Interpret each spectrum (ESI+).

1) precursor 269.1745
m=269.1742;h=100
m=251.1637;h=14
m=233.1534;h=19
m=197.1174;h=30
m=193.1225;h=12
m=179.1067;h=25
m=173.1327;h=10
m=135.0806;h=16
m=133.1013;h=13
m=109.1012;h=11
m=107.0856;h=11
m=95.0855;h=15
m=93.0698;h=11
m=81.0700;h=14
Neutral losses: H2O to 251.1637, 2 H2O to 233.1534. Fragments with one fitting formula: 133.1013 C10H13+, 109.1012 C8H13+, 107.0856 C8H11+, 95.0855 C7H11+, 93.0698 C7H9+, 81.0700 C6H9+. Elutes at 2.3 min.

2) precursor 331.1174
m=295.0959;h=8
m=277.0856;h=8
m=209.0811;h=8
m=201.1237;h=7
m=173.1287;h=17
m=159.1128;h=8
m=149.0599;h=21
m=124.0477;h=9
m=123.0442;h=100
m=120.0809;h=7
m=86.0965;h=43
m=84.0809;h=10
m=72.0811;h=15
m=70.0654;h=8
Fragments with one fitting formula: 120.0809 C8H10N+, 86.0965 C5H12N+, 84.0809 C5H10N+, 72.0811 C4H10N+, 70.0654 C4H8N+. Possible markers: 86.0965 (leucine or isoleucine immonium). Formula candidates: C10H25N2O6P2+, score 0.09. Elutes at 2.4 min.

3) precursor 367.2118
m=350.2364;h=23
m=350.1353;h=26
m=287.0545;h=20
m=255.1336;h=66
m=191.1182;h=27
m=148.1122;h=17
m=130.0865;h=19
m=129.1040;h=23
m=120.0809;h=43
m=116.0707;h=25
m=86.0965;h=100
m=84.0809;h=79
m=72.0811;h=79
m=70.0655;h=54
Fragments with one fitting formula: 148.1122 C10H14N+, 120.0809 C8H10N+, 116.0707 C5H10NO2+, 86.0965 C5H12N+, 84.0809 C5H10N+, 72.0811 C4H10N+, 70.0655 C4H8N+. Possible markers: 120.0809 (phenylalanine immonium), 86.0965 (leucine or isoleucine immonium), 84.0809 (lysine or pipecolate immonium). Elutes at 2.7 min.

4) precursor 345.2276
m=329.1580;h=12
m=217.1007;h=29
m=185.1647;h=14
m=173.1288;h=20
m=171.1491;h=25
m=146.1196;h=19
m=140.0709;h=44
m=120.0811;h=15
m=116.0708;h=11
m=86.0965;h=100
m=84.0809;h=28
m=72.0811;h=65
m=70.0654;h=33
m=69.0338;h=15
Fragments with one fitting formula: 120.0811 C8H10N+, 116.0708 C5H10NO2+, 86.0965 C5H12N+, 84.0809 C5H10N+, 72.0811 C4H10N+, 70.0654 C4H8N+. Possible markers: 120.0811 (phenylalanine immonium), 86.0965 (leucine or isoleucine immonium), 84.0809 (lysine or pipecolate immonium). Elutes at 2.7 min.

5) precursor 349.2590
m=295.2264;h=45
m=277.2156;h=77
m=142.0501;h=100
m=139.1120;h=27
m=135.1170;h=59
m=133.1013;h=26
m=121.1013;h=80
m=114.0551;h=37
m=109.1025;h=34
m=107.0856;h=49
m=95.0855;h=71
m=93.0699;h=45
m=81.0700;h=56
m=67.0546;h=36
Neutral losses: 3 H2O to 295.2264. Fragments with one fitting formula: 142.0501 C6H8NO3+, 135.1170 C10H15+, 133.1013 C10H13+, 114.0551 C5H8NO2+, 109.1025 C8H13+, 107.0856 C8H11+, 95.0855 C7H11+, 93.0699 C7H9+, 81.0700 C6H9+, 67.0546 C5H7+. Elutes at 3.2 min.

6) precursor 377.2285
m=324.1993;h=24
m=323.1962;h=100 "C17H27N2O4+ (3 H2O lost)"
m=210.1127;h=9
m=200.1284;h=37 "C10H18NO3+"
m=185.0923;h=16 "C8H13N2O3+"
m=182.1177;h=9 "C10H16NO2+"
m=166.1228;h=19 "C10H16NO+"
m=164.1071;h=43 "C10H14NO+"
m=120.0809;h=12 "C8H10N+"
m=104.0529;h=12
m=86.0965;h=58 "C5H12N+"
m=84.0809;h=12 "C5H10N+"
m=72.0811;h=27 "C4H10N+"
m=70.0654;h=39 "C4H8N+"
Ion C17H33N2O7+, likely [M+H]+ of C17H32N2O7; structure open. Estimated probability 0.88. Elutes at 2.0 min.

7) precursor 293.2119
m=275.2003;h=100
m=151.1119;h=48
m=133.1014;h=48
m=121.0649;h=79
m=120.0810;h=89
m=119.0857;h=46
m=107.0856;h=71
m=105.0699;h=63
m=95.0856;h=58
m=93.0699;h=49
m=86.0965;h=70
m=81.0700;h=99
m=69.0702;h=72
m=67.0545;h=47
Neutral losses: H2O to 275.2003. Fragments with one fitting formula: 133.1014 C10H13+, 119.0857 C9H11+, 107.0856 C8H11+, 105.0699 C8H9+, 95.0856 C7H11+, 93.0699 C7H9+, 86.0965 C5H12N+, 81.0700 C6H9+, 69.0702 C5H9+, 67.0545 C5H7+. Possible markers: 86.0965 (leucine or isoleucine immonium). Elutes at 2.9 min.

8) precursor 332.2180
m=201.1237;h=19 "C9H17N2O3+"
m=174.1323;h=10
m=173.1286;h=100 "C8H17N2O2+"
m=132.1021;h=6 "C6H14NO2+"
m=128.1071;h=7 "C7H14NO+"
m=123.0442;h=6 "C7H7O2+"
m=120.0809;h=11 "C8H10N+"
m=116.0707;h=12 "C5H10NO2+"
m=87.0553;h=7 "C3H7N2O+"
m=86.0965;h=46 "C5H12N+"
m=84.0809;h=6 "C5H10N+"
m=72.0811;h=9 "C4H10N+"
m=70.0654;h=7 "C4H8N+"
m=60.0448;h=7 "C2H6NO+"
Tentatively Ser-Ile-Leu, CCC(C)C(NC(=O)C(N)CO)C(=O)NC(CC(C)C)C(=O)O or a related isomer (C15H29N3O5, [M+H]+). Class: Carboxylic acids and derivatives. Estimated probability 0.51. Elutes at 2.2 min.

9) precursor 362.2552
m=309.2058;h=10 "C18H29O4+ (2 H2O + NH3 lost)"
m=291.1952;h=20 "C18H27O3+ (H9NO3 lost)"
m=273.1849;h=13 "C18H25O2+ (H11NO4 lost)"
m=137.0964;h=10 "C9H13O+"
m=125.0963;h=7 "C8H13O+"
m=121.1016;h=8
m=107.0856;h=10 "C8H11+"
m=105.0548;h=10 "C4H9O3+"
m=95.0855;h=7 "C7H11+"
m=87.0442;h=100 "C4H7O2+"
m=86.0966;h=18
m=84.0810;h=9
m=81.0701;h=12 "C6H9+"
m=70.0655;h=9
Ion C18H36NO6+, likely [M+NH4]+ of C18H32O6; structure open. This scan alone may not settle the call. Estimated probability 0.88. Elutes at 3.0 min.
Candidates for C18H32O6 [M+NH4]+, with the chance of each: delta14-10-PhytoF, CCC(O)C=CC1OC(C(O)CCCCCCCC(=O)O)CC1O, p=0.06 | FA 18:2+4O, CCC(O)C1CC(O)C(C=CC(O)CCCCCCCC(=O)O)O1, p=0.03 | delta14-9-PhytoF, CCC(O)C=CC(O)C1CC(O)C(CCCCCCCC(=O)O)O1, p=0.03 | delta10-13-PhytoF, CCC1OC(C(O)C=CC(O)CCCCCCCC(=O)O)CC1O, p=0.03 | something else, p=0.85

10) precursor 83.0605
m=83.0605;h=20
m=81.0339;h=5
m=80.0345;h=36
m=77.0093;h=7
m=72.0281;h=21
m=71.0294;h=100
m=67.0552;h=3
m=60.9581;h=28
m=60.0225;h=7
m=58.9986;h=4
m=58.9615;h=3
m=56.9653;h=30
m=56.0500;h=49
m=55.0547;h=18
The ion is C4H7N2+. This scan alone may not settle the call. Some main peaks are unassigned, so the spectrum may be mixed. Elutes at 3.3 min.

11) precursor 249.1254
m=233.1534;h=32
m=205.1589;h=25
m=135.1170;h=28 "C10H15+"
m=133.1013;h=30 "C10H13+"
m=120.0809;h=34 "C8H10N+"
m=107.0856;h=25 "C8H11+"
m=104.0529;h=100 "C4H10NS+"
m=95.0856;h=31 "C7H11+"
m=86.0965;h=67 "C5H12N+"
m=84.0809;h=43 "C5H10N+"
m=81.0700;h=23 "C6H9+"
m=72.0811;h=57 "C4H10N+"
m=70.0654;h=29 "C4H8N+"
m=56.0500;h=38 "C3H6N+"
Tentatively met-val, CSCCC(N)C(=O)NC(C(=O)O)C(C)C or a related isomer (C10H20N2O3S, [M+H]+). Estimated probability 0.58. Elutes at 2.0 min.
Candidates for C10H20N2O3S [M+H]+, with the chance of each: met-val, CSCCC(N)C(=O)NC(C(=O)O)C(C)C, p=0.34 | something else, p=0.66

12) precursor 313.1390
m=278.1017;h=56 "C14H16NO5+ (H2O + NH3 lost)"
m=268.2011;h=23
m=260.0912;h=24 "C14H14NO4+ (2 H2O + NH3 lost)"
m=253.1180;h=28 "C12H17N2O4+ (C2H4O2 lost)"
m=236.0914;h=58 "C12H14NO4+ (C2H7NO2 lost)"
m=208.0971;h=34 "C11H14NO3+"
m=130.0865;h=41 "C6H12NO2+"
m=129.1024;h=32 "C6H13N2O+"
m=114.0663;h=73
m=110.0714;h=24
m=86.0965;h=100 "C5H12N+"
m=84.0809;h=58 "C5H10N+"
m=72.0811;h=49 "C4H10N+"
m=70.0654;h=72 "C4H8N+"
Tentative composition C14H21N2O6+. This scan alone may not settle the call. Estimated probability 0.75. Elutes at 1.8 min.

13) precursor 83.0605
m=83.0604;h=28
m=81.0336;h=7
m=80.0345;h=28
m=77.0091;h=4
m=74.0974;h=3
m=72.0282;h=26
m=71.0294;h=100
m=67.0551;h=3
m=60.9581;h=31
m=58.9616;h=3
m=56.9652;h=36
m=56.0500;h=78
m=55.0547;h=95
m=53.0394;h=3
The ion is C4H7N2+. This scan alone may not settle the call. Elutes at 2.8 min.

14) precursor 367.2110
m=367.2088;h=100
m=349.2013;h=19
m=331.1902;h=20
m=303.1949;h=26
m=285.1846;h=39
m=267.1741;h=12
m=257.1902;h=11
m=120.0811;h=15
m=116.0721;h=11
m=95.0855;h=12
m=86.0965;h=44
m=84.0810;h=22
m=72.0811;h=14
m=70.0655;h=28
Neutral losses: H2O to 349.2013, 2 H2O to 331.1902, CH2O2 + H2O to 303.1949. Fragments with one fitting formula: 120.0811 C8H10N+, 116.0721 C5H10NO2+, 95.0855 C7H11+, 86.0965 C5H12N+, 84.0810 C5H10N+, 72.0811 C4H10N+, 70.0655 C4H8N+. Possible markers: 120.0811 (phenylalanine immonium), 86.0965 (leucine or isoleucine immonium), 84.0810 (lysine or pipecolate immonium). Elutes at 3.0 min.

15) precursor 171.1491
m=171.1493;h=100 "precursor"
m=150.0143;h=40
m=148.9771;h=24
m=135.1171;h=15
m=130.0654;h=53
m=122.0195;h=23
m=109.1014;h=17 "C8H13+ (CH6N2O lost)"
m=89.0710;h=93 "C3H9N2O+ (C6H10 lost)"
m=83.0857;h=26 "C6H11+ (C3H8N2O lost)"
m=81.0702;h=12 "C6H9+ (C3H10N2O lost)"
m=72.0447;h=56 "C3H6NO+ (C6H13N lost)"
m=69.0702;h=28 "C5H9+"
m=67.0546;h=12 "C5H7+"
m=55.0548;h=15 "C4H7+"
Tentatively 3-Cyclohexyl-1,1-dimethylurea, CN(C)C(=O)NC1CCCCC1 (C9H18N2O, [M+H]+). Estimated probability 0.59. Elutes at 3.3 min.
Candidates for C9H18N2O [M+H]+, with the chance of each: 3-Cyclohexyl-1,1-dimethylurea, CN(C)C(=O)NC1CCCCC1, p=0.59 | something else, p=0.41

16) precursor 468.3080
m=468.3079;h=33 "precursor"
m=345.1812;h=3
m=344.1732;h=12
m=157.0807;h=7
m=156.0769;h=100 "C6H10N3O2+"
m=120.0810;h=5 "C8H10N+"
m=116.0708;h=3
m=111.0748;h=4
m=110.0715;h=70 "C5H8N3+"
m=95.0604;h=4
m=86.0965;h=11 "C5H12N+"
m=84.0809;h=9 "C5H10N+"
m=72.0811;h=4 "C4H10N+"
m=70.0655;h=6 "C4H8N+"
Ion C24H42N3O6+, likely [M+H]+ of C24H41N3O6; structure open. This scan alone may not settle the call. Estimated probability 0.89. Elutes at 3.0 min.

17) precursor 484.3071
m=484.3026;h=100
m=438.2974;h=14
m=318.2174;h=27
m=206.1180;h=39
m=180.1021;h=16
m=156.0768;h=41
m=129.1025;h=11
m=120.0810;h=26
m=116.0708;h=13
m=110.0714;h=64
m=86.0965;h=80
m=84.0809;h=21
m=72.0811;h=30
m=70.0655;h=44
Formula candidates: C29H42NO5+, score 0.82. Assuming C29H42NO5+: fragments: 438.2974 C28H40NO3+, 206.1180 C12H16NO2+, 180.1021 C10H14NO2+, 120.0810 C8H10N+, 116.0708 C5H10NO2+, 86.0965 C5H12N+, 84.0809 C5H10N+, 72.0811 C4H10N+, 70.0655 C4H8N+. Elutes at 2.9 min.

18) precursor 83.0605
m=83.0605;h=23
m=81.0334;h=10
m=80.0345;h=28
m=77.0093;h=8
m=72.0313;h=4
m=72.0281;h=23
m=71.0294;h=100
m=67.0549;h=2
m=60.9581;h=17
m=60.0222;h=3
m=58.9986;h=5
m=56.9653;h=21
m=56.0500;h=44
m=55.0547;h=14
The ion is C4H7N2+. This scan alone may not settle the call. Some main peaks are unassigned, so the spectrum may be mixed. Elutes at 2.2 min.

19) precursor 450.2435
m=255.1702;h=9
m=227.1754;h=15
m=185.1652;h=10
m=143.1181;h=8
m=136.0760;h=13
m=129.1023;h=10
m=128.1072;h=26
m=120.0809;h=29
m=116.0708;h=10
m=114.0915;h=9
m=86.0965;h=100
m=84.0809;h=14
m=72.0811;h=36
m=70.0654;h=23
Fragments with one fitting formula: 120.0809 C8H10N+, 116.0708 C5H10NO2+, 86.0965 C5H12N+, 84.0809 C5H10N+, 72.0811 C4H10N+, 70.0654 C4H8N+. Possible markers: 120.0809 (phenylalanine immonium), 86.0965 (leucine or isoleucine immonium), 70.0654 (proline immonium). Elutes at 2.1 min.

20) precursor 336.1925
m=320.1962;h=9
m=255.0312;h=6
m=223.1078;h=11 "C11H15N2O3+"
m=177.1024;h=15 "C10H13N2O+"
m=171.1127;h=10 "C8H15N2O2+"
m=166.0863;h=18 "C9H12NO2+"
m=143.1181;h=6 "C7H15N2O+"
m=129.1024;h=10 "C6H13N2O+"
m=120.0809;h=30 "C8H10N+"
m=86.0965;h=100 "C5H12N+"
m=84.0809;h=18 "C5H10N+"
m=84.0445;h=6 "C4H6NO+"
m=72.0810;h=13 "C4H10N+"
m=70.0654;h=11 "C4H8N+"
Tentatively Ile-Gly-Phe, CCC(C)C(N)C(=O)NCC(=O)NC(Cc1ccccc1)C(=O)O or a related isomer (C17H25N3O4, [M+H]+). Estimated probability 0.58. Elutes at 2.4 min.
Candidates for C17H25N3O4 [M+H]+, with the chance of each: Ile-Gly-Phe, CCC(C)C(N)C(=O)NCC(=O)NC(Cc1ccccc1)C(=O)O, p=0.58 | Leu-Gly-Phe, CC(C)CC(N)C(=O)NCC(=O)NC(Cc1ccccc1)C(=O)O, p=0.15 | something else, p=0.27

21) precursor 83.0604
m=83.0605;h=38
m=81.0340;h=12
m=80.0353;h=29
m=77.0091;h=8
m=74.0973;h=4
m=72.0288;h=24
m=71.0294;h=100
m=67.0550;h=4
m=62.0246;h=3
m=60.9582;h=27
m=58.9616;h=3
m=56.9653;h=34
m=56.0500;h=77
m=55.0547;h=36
The ion is C4H7N2+. This scan alone may not settle the call. Some main peaks are unassigned, so the spectrum may be mixed. Elutes at 2.6 min.

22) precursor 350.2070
m=219.1136;h=8 "C12H15N2O2+"
m=205.0977;h=12 "C11H13N2O2+"
m=191.1183;h=17 "C11H15N2O+"
m=188.0710;h=20 "C11H10NO2+"
m=185.1287;h=9 "C9H17N2O2+"
m=166.0862;h=9 "C9H12NO2+"
m=157.1336;h=35 "C8H17N2O+"
m=132.1021;h=11 "C6H14NO2+"
m=120.0809;h=100 "C8H10N+"
m=116.0707;h=11 "C5H10NO2+"
m=86.0965;h=71 "C5H12N+"
m=84.0809;h=17 "C5H10N+"
m=72.0811;h=17 "C4H10N+"
m=70.0655;h=16 "C4H8N+"
Tentatively Ala-Leu-Phe, CC(C)CC(NC(=O)C(C)N)C(=O)NC(Cc1ccccc1)C(=O)O or a related isomer (C18H27N3O4, [M+H]+). Estimated probability 0.52. Elutes at 2.6 min.
Candidates for C18H27N3O4 [M+H]+, with the chance of each: Ala-Leu-Phe, CC(C)CC(NC(=O)C(C)N)C(=O)NC(Cc1ccccc1)C(=O)O, p=0.40 | Ala-Ile-Phe, CCC(C)C(NC(=O)C(C)N)C(=O)NC(Cc1ccccc1)C(=O)O, p=0.04 | Ala-Phe-Leu, CC(C)CC(NC(=O)C(Cc1ccccc1)NC(=O)C(C)N)C(=O)O, p=0.03 | something else, p=0.53

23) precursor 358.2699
m=245.1857;h=5 "C12H25N2O3+"
m=228.1788;h=2
m=227.1754;h=16 "C12H23N2O2+"
m=200.1843;h=7
m=199.1808;h=45 "C11H23N2O+"
m=132.1022;h=2
m=120.0809;h=2
m=116.0708;h=1
m=87.0997;h=6
m=86.0965;h=100 "C5H12N+"
m=84.0809;h=2
m=72.0810;h=2
m=70.0654;h=2
m=69.0702;h=2
Ion C18H36N3O4+, likely [M+H]+ of C18H35N3O4; structure open. Estimated probability 0.99. Elutes at 2.6 min.
Candidates for C18H35N3O4 [M+H]+, with the chance of each: Leu-leu-leu, CC(C)CC(N)C(=O)NC(CC(C)C)C(=O)NC(CC(C)C)C(=O)O, p=0.15 | Ile-Ile-Ile, CCC(C)C(N)C(=O)NC(C(=O)NC(C(=O)O)C(C)CC)C(C)CC, p=0.04 | something else, p=0.81

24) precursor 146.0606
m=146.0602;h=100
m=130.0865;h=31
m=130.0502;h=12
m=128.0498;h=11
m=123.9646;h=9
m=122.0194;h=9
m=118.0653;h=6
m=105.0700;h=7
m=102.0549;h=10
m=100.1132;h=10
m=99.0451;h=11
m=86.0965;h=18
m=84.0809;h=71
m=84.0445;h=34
Tentative composition C9H8NO+. Some main peaks are unassigned, so the spectrum may be mixed. Elutes at 2.0 min.

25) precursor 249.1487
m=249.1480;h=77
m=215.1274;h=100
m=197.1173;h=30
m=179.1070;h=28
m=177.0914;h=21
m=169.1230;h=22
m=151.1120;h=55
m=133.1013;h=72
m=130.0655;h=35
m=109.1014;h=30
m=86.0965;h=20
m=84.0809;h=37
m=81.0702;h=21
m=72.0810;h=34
Fragments with one fitting formula: 133.1013 C10H13+, 109.1014 C8H13+, 86.0965 C5H12N+, 84.0809 C5H10N+, 81.0702 C6H9+, 72.0810 C4H10N+. Possible markers: 86.0965 (leucine or isoleucine immonium), 84.0809 (lysine or pipecolate immonium). Elutes at 2.8 min.

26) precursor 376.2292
m=323.1962;h=7
m=263.1413;h=4
m=233.1654;h=5 "C14H21N2O+"
m=227.1754;h=9 "C12H23N2O2+"
m=199.1808;h=27 "C11H23N2O+"
m=129.1024;h=6 "C6H13N2O+"
m=120.0810;h=15 "C8H10N+"
m=116.0707;h=15 "C5H10NO2+"
m=110.0714;h=6 "C5H8N3+"
m=87.0998;h=7
m=86.0965;h=100 "C5H12N+"
m=84.0809;h=10 "C5H10N+"
m=72.0810;h=10 "C4H10N+"
m=70.0654;h=15 "C4H8N+"
Tentatively Leu-Ile-Met, CCC(C)C(NC(=O)C(N)CC(C)C)C(=O)NC(CCSC)C(=O)O or a related isomer (C17H33N3O4S, [M+H]+). Estimated probability 0.52. Elutes at 2.2 min.

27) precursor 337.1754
m=183.0848;h=11
m=182.0814;h=92 "C9H12NO3+"
m=165.0742;h=11
m=164.0705;h=100 "C9H10NO2+"
m=146.0272;h=11
m=142.0500;h=4 "C6H8NO3+"
m=136.0759;h=11 "C8H10NO+"
m=133.0650;h=7 "C9H9O+"
m=124.0758;h=11 "C7H10NO+"
m=120.0809;h=6 "C8H10N+"
m=86.0965;h=13 "C5H12N+"
m=84.0809;h=6 "C5H10N+"
m=72.0811;h=4 "C4H10N+"
m=70.0654;h=5 "C4H8N+"
Ion C17H25N2O5+, likely [M+H]+ of C17H24N2O5; structure open. This scan alone may not settle the call. Estimated probability 0.81. Elutes at 2.7 min.

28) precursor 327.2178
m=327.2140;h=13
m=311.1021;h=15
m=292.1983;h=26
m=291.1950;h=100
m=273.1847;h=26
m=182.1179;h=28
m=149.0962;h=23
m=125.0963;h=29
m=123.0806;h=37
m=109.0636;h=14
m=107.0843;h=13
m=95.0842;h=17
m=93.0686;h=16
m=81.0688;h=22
Neutral losses: 3 H2O to 273.1847. Elutes at 3.2 min.

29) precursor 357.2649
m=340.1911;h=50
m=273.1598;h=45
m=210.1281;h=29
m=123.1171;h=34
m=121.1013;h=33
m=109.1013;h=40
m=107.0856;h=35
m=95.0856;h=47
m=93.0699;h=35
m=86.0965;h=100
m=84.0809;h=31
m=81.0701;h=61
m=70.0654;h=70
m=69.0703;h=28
Fragments with one fitting formula: 123.1171 C9H15+, 109.1013 C8H13+, 107.0856 C8H11+, 95.0856 C7H11+, 93.0699 C7H9+, 86.0965 C5H12N+, 84.0809 C5H10N+, 81.0701 C6H9+, 70.0654 C4H8N+, 69.0703 C5H9+. Possible markers: 86.0965 (leucine or isoleucine immonium), 84.0809 (lysine or pipecolate immonium), 70.0654 (proline immonium). Elutes at 3.3 min.

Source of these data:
Species: Mus musculus
MS platform: Q-Exactive
Study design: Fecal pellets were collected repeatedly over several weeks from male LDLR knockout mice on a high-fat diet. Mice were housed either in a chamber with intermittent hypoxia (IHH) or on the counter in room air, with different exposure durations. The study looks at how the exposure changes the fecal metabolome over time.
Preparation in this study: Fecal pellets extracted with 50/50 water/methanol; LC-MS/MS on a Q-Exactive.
Cage: 3
Dose: 8 weeks
Medium: high-fat diet
Treatment: room air control
Latitude and longitude as deposited: 32.84 N, 117.26 W
Material: feces
Genotype: LDLR knockout
Setting: On counter
Extract: 50/50 water/methanol
Time: collection 1
Study: Mouse Fecal Metabolites
Tags: Mouse, Fecal, Feces
MassIVE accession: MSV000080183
